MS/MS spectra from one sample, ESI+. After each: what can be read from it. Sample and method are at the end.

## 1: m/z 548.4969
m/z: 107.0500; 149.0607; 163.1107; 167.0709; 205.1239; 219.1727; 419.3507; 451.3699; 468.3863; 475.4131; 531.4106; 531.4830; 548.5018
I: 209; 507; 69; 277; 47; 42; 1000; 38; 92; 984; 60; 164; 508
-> Tentatively Irganox 1076, CCCCCCCCCCCCCCCCCCOC(=O)CCc1cc(C(C)(C)C)c(O)c(C(C)(C)C)c1 or a related isomer (C35H62O3, [M+NH4]+). Likely class: Fatty Acyls. RT 497 s.
Possible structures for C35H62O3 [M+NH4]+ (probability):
0.62 Irganox 1076, CCCCCCCCCCCCCCCCCCOC(=O)CCc1cc(C(C)(C)C)c(O)c(C(C)(C)C)c1
0.03 octadecyl 3-(2,3-ditert-butyl-4-hydroxyphenyl)propanoate, CCCCCCCCCCCCCCCCCCOC(=O)CCc1ccc(O)c(C(C)(C)C)c1C(C)(C)C
0.35 something else
Peaks:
m/z 107.0500 C7H7O+
m/z 149.0607 C9H9O2+
m/z 167.0709 C9H11O3+
m/z 419.3507 C27H47O3+
m/z 475.4131 C31H55O3+
m/z 548.5018 C35H66NO3+ (precursor)

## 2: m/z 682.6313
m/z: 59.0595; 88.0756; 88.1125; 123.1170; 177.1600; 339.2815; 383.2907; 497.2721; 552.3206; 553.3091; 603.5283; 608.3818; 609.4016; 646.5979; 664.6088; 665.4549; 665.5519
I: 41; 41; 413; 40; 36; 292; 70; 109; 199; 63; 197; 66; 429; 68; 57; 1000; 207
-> Best ion formula, uncertain: C42H84NO5+. This scan alone may not settle the call. RT 485 s.

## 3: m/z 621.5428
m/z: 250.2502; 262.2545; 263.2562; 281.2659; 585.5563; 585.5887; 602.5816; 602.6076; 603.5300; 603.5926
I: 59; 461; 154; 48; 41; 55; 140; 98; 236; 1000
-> Best ion formula, uncertain: C39H73O5+. Much of the strong signal is not assigned to this ion. RT 489 s.

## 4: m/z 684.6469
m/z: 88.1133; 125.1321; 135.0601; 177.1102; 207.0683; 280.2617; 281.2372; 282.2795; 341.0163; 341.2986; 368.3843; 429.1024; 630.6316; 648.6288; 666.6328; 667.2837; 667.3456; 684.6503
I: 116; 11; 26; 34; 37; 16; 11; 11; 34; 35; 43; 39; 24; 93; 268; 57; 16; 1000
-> Best ion formula, uncertain: C42H86NO5+. RT 508 s.

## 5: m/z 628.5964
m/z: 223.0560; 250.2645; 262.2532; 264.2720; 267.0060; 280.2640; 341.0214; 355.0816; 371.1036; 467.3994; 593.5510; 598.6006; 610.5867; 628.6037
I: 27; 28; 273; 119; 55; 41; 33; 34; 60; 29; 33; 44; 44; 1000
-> Best ion formula, uncertain: C42H78NO2+. This scan alone may not settle the call. RT 490 s.

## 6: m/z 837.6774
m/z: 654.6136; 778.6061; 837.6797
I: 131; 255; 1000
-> [M+Na]+ of SM 42:1;O2, C47H95N2O6P. RT 493 s.
Peaks:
m/z 778.6061 C44H86NNaO6P+
m/z 837.6797 C47H95N2NaO6P+ (precursor)

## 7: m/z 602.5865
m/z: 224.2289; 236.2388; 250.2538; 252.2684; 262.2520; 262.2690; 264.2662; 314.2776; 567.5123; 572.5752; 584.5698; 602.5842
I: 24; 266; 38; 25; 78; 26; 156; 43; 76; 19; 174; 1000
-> Composition C40H76NO2+; not identified further. This scan alone may not settle the call. RT 485 s.

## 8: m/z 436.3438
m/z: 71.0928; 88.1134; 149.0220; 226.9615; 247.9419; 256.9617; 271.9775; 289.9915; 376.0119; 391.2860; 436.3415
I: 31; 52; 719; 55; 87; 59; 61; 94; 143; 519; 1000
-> Best ion formula, uncertain: C26H46NO4+. This scan alone may not settle the call. RT 505 s.

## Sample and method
Sample origin: Homo sapiens
This injection: material: plasma; clinical group: control
Project: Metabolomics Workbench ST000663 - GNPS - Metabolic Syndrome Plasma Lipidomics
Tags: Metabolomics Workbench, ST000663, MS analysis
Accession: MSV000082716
